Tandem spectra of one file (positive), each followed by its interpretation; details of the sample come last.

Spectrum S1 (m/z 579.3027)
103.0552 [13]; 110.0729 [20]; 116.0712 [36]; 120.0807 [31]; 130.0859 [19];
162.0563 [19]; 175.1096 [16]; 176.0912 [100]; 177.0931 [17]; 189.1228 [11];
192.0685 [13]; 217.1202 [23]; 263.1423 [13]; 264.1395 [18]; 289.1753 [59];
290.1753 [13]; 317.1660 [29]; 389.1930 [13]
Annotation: By mass alone: 120.0807 C8H10N+, 116.0712 C5H10NO2+. Often a marker: 120.0807 (phenylalanine immonium); isomers are possible. Elutes at 223 s.

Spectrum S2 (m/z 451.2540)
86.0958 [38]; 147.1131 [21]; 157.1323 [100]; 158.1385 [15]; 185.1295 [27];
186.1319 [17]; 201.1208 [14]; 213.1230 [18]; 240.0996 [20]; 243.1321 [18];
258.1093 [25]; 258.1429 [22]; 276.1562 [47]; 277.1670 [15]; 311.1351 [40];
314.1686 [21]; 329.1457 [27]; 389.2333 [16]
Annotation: By mass alone: 86.0958 C5H12N+. Often a marker: 86.0958 (leucine or isoleucine immonium); isomers are possible. Elutes at 191 s.

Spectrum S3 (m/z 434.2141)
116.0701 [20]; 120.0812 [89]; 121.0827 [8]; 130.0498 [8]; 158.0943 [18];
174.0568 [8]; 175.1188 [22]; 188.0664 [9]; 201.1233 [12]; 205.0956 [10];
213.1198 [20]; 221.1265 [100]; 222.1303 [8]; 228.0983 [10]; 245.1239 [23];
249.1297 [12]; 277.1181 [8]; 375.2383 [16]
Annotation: By mass alone: 130.0498 C5H8NO3+, 120.0812 C8H10N+, 116.0701 C5H10NO2+. Often a marker: 120.0812 (phenylalanine immonium); isomers are possible. Elutes at 191 s.

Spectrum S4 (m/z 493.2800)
100.0745 [8]; 112.1100 [17]; 119.0489 [14] "C8H7O+"; 120.0580 [7]; 129.1388 [13] "C7H17N2+";
130.0477 [7]; 155.1194 [40]; 156.1202 [11]; 214.1925 [14]; 225.0922 [10];
229.2023 [28] "C11H25N4O+"; 251.0701 [27] "C16H11O3+"; 265.0869 [100] "C17H13O3+"; 266.0880 [15]; 269.0803 [8];
464.2489 [13]; 466.2661 [10]; 493.2801 [60] "C28H37N4O4+ precursor"
Annotation: [M+H]+ of C28H36N4O4; a weak lead is O=C1CC2NCCCNCCCCN(CCCN1)C(=O)C1c3c(cccc32)OC1c1ccc(O)cc1 or something close to it. Elutes at 200 s.
Candidates for C28H36N4O4 [M+H]+, with the chance of each: 0.27 O=C1C2c3cc(ccc3OC2c2ccc(O)cc2)C2CC(O)=NCCCN1CCCCNCCCN2; 0.15 O=C1CC2NCCCNCCCCN(CCCN1)C(=O)C=Cc1ccc(O)c(c1)Oc1ccc2cc1; 0.14 O=C1CC2NCCCNCCCCN(CCCN1)C(=O)C1c3c(cccc32)OC1c1ccc(O)cc1; 0.44 not listed

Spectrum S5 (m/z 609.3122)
116.0719 [25]; 120.0797 [15] "C8H10N+"; 162.0544 [19] "C9H8NO2+"; 177.0553 [22] "C10H9O3+"; 188.0943 [34] "C11H12N2O+•";
206.1012 [100] "C8H16NO5+"; 221.1279 [14] "C12H17N2O2+"; 249.1196 [14] "C8H17N4O5+"; 263.1364 [64]; 265.1541 [41] "C14H21N2O3+";
283.1634 [28] "C14H23N2O4+"; 293.1472 [34]; 301.1744 [47] "C14H25N2O5+"; 311.1730 [15]; 319.1860 [38] "C14H27N2O6+";
329.1727 [15]; 347.1819 [18] "C15H27N2O7+"; 440.2189 [17] "C26H32O6+•"
Annotation: Likely formula C29H44N4O10 ([M+H]+, ion C29H45N4O10+). A better scan would help confirm this. Elutes at 223 s.

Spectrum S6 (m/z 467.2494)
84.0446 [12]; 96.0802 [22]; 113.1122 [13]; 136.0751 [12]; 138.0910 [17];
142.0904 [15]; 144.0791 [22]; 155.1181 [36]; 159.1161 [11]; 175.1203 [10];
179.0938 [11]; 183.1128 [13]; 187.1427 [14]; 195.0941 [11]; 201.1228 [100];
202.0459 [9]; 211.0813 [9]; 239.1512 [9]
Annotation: By mass alone: 159.1161 C12H15+, 155.1181 C8H15N2O+, 96.0802 C6H10N+, 84.0446 C4H6NO+. Elutes at 182 s.

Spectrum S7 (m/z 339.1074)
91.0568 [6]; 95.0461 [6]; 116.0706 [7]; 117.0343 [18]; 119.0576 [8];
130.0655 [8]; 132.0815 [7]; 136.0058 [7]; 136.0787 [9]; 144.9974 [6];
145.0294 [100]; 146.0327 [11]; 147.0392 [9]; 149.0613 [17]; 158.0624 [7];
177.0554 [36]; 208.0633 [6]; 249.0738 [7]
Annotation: Composition C16H19O8+; not identified further. A better scan would help confirm this. Elutes at 219 s.

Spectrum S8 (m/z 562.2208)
116.0699 [3]; 145.0282 [11] "C9H5O2+"; 162.0540 [4]; 177.0548 [100] "C10H9O3+"; 178.0580 [11];
226.0754 [2]; 243.0784 [3]; 248.1311 [3]; 265.1578 [20]; 325.0727 [4];
337.0681 [3]; 355.0879 [3]; 379.0731 [4]; 391.0867 [5]; 427.0970 [3];
433.0948 [3]; 457.1011 [3]; 511.1207 [3]
Annotation: Likely formula C27H35N3O8S ([M+H]+, ion C27H36N3O8S+). Elutes at 211 s.
Candidates for C27H35N3O8S [M+H]+, with the chance of each: 0.17 COc1cc(C=CC(=O)NCCCCNC(=O)CC(SCC(N)C(=O)O)c2ccc(O)c(OC)c2)ccc1O (in silico); 0.83 not listed

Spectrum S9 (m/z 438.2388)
116.0654 [4]; 119.0484 [12] "C8H7O+ (piece *C=Cc1ccc(O)cc1)"; 120.0850 [7]; 147.0439 [100] "C9H7O2+ coumaroyl acylium"; 148.0466 [10];
177.0541 [4]; 184.0748 [3]; 201.0550 [6] "C12H9O3+"; 203.1178 [6] "C12H15N2O+"; 204.1017 [70] "C12H14NO2+ (piece *CCCNC(=O)C=Cc1ccc(O)cc1)";
205.1082 [6]; 206.1174 [11] "C12H16NO2+ (piece *CCCNC(=O)C=Cc1ccc(O)cc1)"; 218.1162 [4] "C13H16NO2+ (piece *CCCCNC(=O)C=Cc1ccc(O)cc1)"; 221.1279 [5] "C12H17N2O2+ (piece *NCCCNC(=O)C=Cc1ccc(O)cc1)"; 275.1766 [12] "C16H23N2O2+";
276.1800 [4]; 292.2024 [7] "C16H26N3O2+"; 323.0880 [5]
Annotation: [M+H]+ of C25H31N3O4, probably Dicoumaroyl Spermidine, O=C(C=Cc1ccc(O)cc1)NCCCCNCCCNC(=O)C=Cc1ccc(O)cc1. Elutes at 220 s.
Candidates for C25H31N3O4 [M+H]+, with the chance of each: 0.74 Dicoumaroyl Spermidine, O=C(C=Cc1ccc(O)cc1)NCCCCNCCCNC(=O)C=Cc1ccc(O)cc1; 0.07 O=C1CC(c2ccc(O)cc2)NCCCN(C(=O)C=Cc2ccc(O)cc2)CCCCN1; 0.19 not listed

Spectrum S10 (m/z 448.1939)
110.0725 [19]; 116.0669 [10]; 124.1119 [10] "C8H14N+"; 130.0808 [10]; 132.0427 [13] "C6H4N4+•";
151.0626 [11] "C8H9NO2+•"; 162.0553 [13] "C9H8NO2+"; 171.1460 [11]; 177.0516 [10] "C6H5N6O+"; 203.0788 [12];
203.0984 [12]; 217.1352 [13]; 259.1201 [100]; 260.1233 [20]; 284.1101 [21] "C9H14N7O4+";
302.1268 [31]; 303.1261 [11]; 406.1728 [16] "C18H24N5O6+"
Annotation: Tentatively NC1=NC2NCC(CNc3ccc(C(=O)NC(CCC(=O)O)C(=O)O)cc3)NC2C(=O)N1 (C19H25N7O6, [M+H]+). A better scan would help confirm this. Elutes at 175 s.
Candidates for C19H25N7O6 [M+H]+, with the chance of each: 0.54 NC1=NC2NCC(CNc3ccc(C(=O)NC(CCC(=O)O)C(=O)O)cc3)NC2C(=O)N1; 0.46 not listed

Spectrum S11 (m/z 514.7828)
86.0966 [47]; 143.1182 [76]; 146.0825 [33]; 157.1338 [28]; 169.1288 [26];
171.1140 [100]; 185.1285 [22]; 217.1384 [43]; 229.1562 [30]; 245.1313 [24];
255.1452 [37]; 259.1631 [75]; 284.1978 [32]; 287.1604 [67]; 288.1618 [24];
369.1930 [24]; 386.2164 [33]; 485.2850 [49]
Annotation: By mass alone: 157.1338 C8H17N2O+, 143.1182 C7H15N2O+, 86.0966 C5H12N+. Often a marker: 86.0966 (leucine or isoleucine immonium); isomers are possible. Elutes at 210 s.

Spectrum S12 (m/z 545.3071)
105.0312 [5]; 116.0676 [8]; 123.0548 [20] "C6H7N2O+"; 126.0517 [9]; 129.1005 [10];
136.0753 [6] "C8H10NO+"; 159.0924 [7] "C10H11N2+"; 176.1111 [6]; 187.1061 [6]; 195.1075 [12] "C5H15N4O4+";
201.1207 [6]; 208.1439 [8] "C11H18N3O+"; 213.1237 [100] "C10H17N2O3+"; 214.1269 [9]; 215.1388 [9] "C10H19N2O3+";
236.1419 [12] "C17H18N+"; 310.1761 [91] "C15H24N3O4+"; 311.1667 [6] "C9H23N6O6+"
Annotation: Likely formula C27H40N6O6 ([M+H]+, ion C27H41N6O6+). Elutes at 195 s.

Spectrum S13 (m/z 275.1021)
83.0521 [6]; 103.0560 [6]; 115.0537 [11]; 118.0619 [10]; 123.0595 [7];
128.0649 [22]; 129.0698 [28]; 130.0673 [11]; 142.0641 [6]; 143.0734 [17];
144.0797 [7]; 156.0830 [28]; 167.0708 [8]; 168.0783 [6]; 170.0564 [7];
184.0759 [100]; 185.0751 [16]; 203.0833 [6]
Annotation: Formula candidates: C14H15N2O4+ (score 0.75, explains 61%). The first would be C14H14N2O4 as [M+H]+. Under C14H15N2O4+: fragments: 184.0759 C12H10NO+, 167.0708 C9H11O3+, 142.0641 C10H8N+, 129.0698 C10H9+, 115.0537 C9H7+. Elutes at 194 s.

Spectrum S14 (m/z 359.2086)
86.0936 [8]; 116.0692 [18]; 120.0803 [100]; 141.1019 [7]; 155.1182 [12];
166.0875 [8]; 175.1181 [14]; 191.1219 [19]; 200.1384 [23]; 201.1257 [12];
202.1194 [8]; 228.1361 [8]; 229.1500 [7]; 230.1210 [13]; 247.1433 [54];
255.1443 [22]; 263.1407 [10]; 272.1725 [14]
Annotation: By mass alone: 155.1182 C8H15N2O+, 120.0803 C8H10N+. Often a marker: 120.0803 (phenylalanine immonium); isomers are possible. Elutes at 203 s.

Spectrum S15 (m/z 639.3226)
116.0701 [37] "C5H10NO2+"; 120.0815 [36] "C8H10N+"; 239.1367 [11]; 253.1552 [19] "C13H21N2O3+"; 263.1380 [95] "C14H19N2O3+";
264.1402 [18]; 265.1526 [57] "C14H21N2O3+"; 279.1329 [32] "C14H19N2O4+"; 293.1495 [62] "C15H21N2O4+"; 295.1653 [100] "C15H23N2O4+";
296.1683 [16]; 313.1745 [44] "C15H25N2O5+"; 323.1603 [65] "C16H23N2O5+"; 324.1608 [11]; 331.1853 [16] "C15H27N2O6+";
341.1717 [14] "C16H25N2O6+"; 440.2185 [30] "C26H32O6+•"; 470.2253 [18] "C22H34N2O9+•"
Annotation: Best ion formula, uncertain: C30H47N4O11+. Elutes at 211 s.
Candidates for C30H46N4O11 [M+H]+, with the chance of each: 0.14 CC(C)CC(NC(=O)C(NCC(=O)C(O)C(O)C(O)CO)C(C)O)C(=O)NC(Cc1ccccc1)C(=O)N1CCCC1C(=O)O (in silico); 0.86 not listed

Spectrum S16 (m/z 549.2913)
86.0971 [2]; 100.0760 [15] "C5H10NO+"; 116.0702 [27] "C5H10NO2+"; 120.0806 [18] "C8H10N+"; 145.0991 [2];
146.0813 [100] "C6H12NO3+"; 147.0851 [7]; 156.0665 [3]; 173.0922 [3]; 213.1601 [5] "C11H21N2O2+";
233.1626 [2]; 241.1531 [5] "C12H21N2O3+"; 259.1652 [58] "C12H23N2O4+"; 260.1685 [11]; 263.1397 [28] "C14H19N2O3+";
264.1406 [5]; 287.1609 [21] "C13H23N2O5+"; 288.1612 [3]
Annotation: Best ion formula, uncertain: C27H41N4O8+. Elutes at 224 s.

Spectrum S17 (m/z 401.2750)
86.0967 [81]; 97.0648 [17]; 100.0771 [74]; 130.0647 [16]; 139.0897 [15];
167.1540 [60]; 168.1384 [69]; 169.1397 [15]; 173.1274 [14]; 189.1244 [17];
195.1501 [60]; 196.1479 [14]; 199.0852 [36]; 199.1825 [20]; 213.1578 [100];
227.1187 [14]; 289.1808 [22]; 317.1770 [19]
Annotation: By mass alone: 168.1384 C10H18NO+, 167.1540 C10H19N2+, 130.0647 C9H8N+, 86.0967 C5H12N+. Often a marker: 130.0647 (indole methylene), 86.0967 (leucine or isoleucine immonium); isomers are possible. Elutes at 194 s.

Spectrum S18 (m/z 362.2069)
100.0752 [9] "C5H10NO+"; 103.0535 [12] "C8H7+"; 114.0522 [5]; 116.0730 [18]; 120.0801 [100] "C8H10N+";
121.0856 [9]; 130.0668 [5]; 131.0471 [3]; 149.0641 [3]; 162.0561 [6];
189.1011 [5] "C11H13N2O+"; 201.1384 [21] "C13H17N2+"; 202.1359 [7]; 204.1049 [3]; 230.1179 [4];
247.1446 [16] "C14H19N2O2+"; 248.1493 [4]; 273.1565 [3]
Annotation: [M+H]+ of C19H27N3O4; a weak lead is Val-Phe-Pro, CC(C)C(N)C(=O)NC(Cc1ccccc1)C(=O)N1CCCC1C(=O)O or something close to it. Likely class: Carboxylic acids and derivatives. Elutes at 203 s.
Candidates for C19H27N3O4 [M+H]+, with the chance of each: 0.07 Val-Phe-Pro, CC(C)C(N)C(=O)NC(Cc1ccccc1)C(=O)N1CCCC1C(=O)O; 0.05 Phe-Val-Pro, CC(C)C(NC(=O)C(N)Cc1ccccc1)C(=O)N1CCCC1C(=O)O; 0.88 not listed

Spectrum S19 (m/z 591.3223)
116.0710 [33] "C5H10NO2+"; 177.0546 [26] "C10H9O3+"; 201.1219 [32] "C9H17N2O3+"; 204.0850 [22]; 222.0955 [21];
229.1540 [52] "C11H21N2O3+"; 251.1390 [51] "C13H19N2O3+"; 279.1338 [56] "C14H19N2O4+"; 281.1487 [72] "C14H21N2O4+"; 299.1586 [100] "C14H23N2O5+";
309.1455 [61] "C15H21N2O5+"; 317.1720 [68] "C14H25N2O6+"; 327.1562 [57] "C15H23N2O6+"; 328.1600 [23]; 335.1774 [16];
345.1634 [39] "C15H25N2O7+"; 363.1729 [19] "C10H27N4O10+"; 422.2250 [27]
Annotation: Likely formula C26H46N4O11 ([M+H]+, ion C26H47N4O11+). Elutes at 214 s.

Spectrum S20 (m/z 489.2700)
88.0751 [7] "C4H10NO+"; 98.0966 [19] "C6H12N+"; 113.0708 [5] "C5H9N2O+"; 116.0706 [32] "C5H10NO2+"; 120.0805 [35] "C8H10N+";
121.0840 [9]; 142.1231 [6] "C8H16NO+"; 155.1188 [4]; 171.1493 [17] "C9H19N2O+"; 177.0598 [5];
181.1362 [5]; 199.1440 [100] "C10H19N2O2+"; 200.1460 [10]; 212.1724 [4]; 227.1396 [8] "C11H19N2O3+";
243.1145 [4]; 263.1393 [13] "C14H19N2O3+"; 264.1473 [4]
Annotation: Best ion formula, uncertain: C25H37N4O6+. Elutes at 215 s.

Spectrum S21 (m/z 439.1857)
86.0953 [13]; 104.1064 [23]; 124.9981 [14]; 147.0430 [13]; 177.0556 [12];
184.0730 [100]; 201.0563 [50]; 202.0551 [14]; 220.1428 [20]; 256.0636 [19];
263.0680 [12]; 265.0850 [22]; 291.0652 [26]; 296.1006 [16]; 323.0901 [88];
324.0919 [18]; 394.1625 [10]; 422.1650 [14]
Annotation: Mass differences fit CH3NO to 394.1625. By mass alone: 104.1064 C5H14NO+, 86.0953 C5H12N+. Often a marker: 104.1064 (choline); isomers are possible. Elutes at 214 s.

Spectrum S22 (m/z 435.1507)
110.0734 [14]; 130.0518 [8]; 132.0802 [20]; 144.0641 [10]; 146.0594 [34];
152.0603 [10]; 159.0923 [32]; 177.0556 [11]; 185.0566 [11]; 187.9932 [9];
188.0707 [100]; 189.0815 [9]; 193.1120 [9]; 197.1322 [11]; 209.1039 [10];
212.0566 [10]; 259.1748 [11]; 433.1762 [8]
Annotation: By mass alone: 132.0802 C9H10N+. Elutes at 183 s.

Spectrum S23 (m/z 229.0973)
75.0238 [3]; 112.0419 [3]; 115.0539 [28] "C9H7+"; 122.0981 [3]; 128.0661 [4];
129.0648 [4] "C5H9N2O2+"; 139.0516 [3]; 142.0658 [12] "C10H8N+"; 143.0709 [12]; 154.0664 [4];
157.0806 [4]; 158.0967 [3]; 168.0679 [6]; 169.0682 [4]; 182.0842 [16] "C12H10N2+•";
183.0911 [100] "C12H11N2+"; 184.0980 [18] "C12H12N2+•"; 187.0360 [3]
Annotation: Tentatively CC1=NC(C(=O)O)Cc2c1[nH]c1ccccc21 (C13H12N2O2, [M+H]+). Elutes at 187 s.
Candidates for C13H12N2O2 [M+H]+, with the chance of each: 0.70 CC1=NC(C(=O)O)Cc2c1[nH]c1ccccc21; 0.30 not listed

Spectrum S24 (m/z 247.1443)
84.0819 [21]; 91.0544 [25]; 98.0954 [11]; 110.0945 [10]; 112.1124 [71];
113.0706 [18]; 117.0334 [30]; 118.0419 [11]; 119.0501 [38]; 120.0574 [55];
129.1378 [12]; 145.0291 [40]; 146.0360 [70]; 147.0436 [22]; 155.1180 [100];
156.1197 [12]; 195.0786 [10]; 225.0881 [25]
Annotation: Formula candidates: C14H19N2O2+ (score 0.53, explains 72%). Under C14H19N2O2+: main product ions: 155.1180 C8H15N2O+, 147.0436 C9H7O2+, 145.0291 C9H5O2+, 117.0334 C8H5O+, 113.0706 C5H9N2O+, 112.1124 C7H14N+, 98.0954 C6H12N+, 91.0544 C7H7+. Elutes at 201 s.

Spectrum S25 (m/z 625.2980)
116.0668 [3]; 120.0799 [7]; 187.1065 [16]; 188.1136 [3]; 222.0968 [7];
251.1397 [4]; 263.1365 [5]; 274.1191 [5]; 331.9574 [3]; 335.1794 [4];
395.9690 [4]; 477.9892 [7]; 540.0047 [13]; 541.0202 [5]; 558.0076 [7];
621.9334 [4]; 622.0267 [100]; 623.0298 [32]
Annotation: Best ion formula, uncertain: C29H42N6NaO8+. The call may need more than this one scan. Some main peaks are unassigned, so the spectrum may be mixed. Elutes at 225 s.

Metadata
Sample origin: Mus musculus
Acquired on: maXis
Preparation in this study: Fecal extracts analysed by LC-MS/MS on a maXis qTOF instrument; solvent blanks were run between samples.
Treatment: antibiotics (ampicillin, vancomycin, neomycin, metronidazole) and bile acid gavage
Method: maXis qTOF, LC-MS/MS
Material: feces
Project: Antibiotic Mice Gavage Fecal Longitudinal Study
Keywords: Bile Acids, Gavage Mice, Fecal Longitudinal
